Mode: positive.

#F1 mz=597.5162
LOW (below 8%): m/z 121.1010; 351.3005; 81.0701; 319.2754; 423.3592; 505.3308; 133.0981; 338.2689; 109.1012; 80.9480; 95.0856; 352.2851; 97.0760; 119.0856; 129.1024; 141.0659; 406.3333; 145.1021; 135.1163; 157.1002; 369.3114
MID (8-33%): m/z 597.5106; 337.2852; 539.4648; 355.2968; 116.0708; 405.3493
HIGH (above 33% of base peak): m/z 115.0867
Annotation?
Low-mass fragments fit 121.1010 C9H13+, 116.0708 C5H10NO2+, 115.0867 C5H11N2O+, 81.0701 C6H9+. RT = 588 s

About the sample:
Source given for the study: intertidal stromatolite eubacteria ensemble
Mass spectrometer: Q Exactive
Preparation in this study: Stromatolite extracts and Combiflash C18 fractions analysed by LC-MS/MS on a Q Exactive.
Setting: intertidal pool
Flag: 3
Material: stromatolite
Title: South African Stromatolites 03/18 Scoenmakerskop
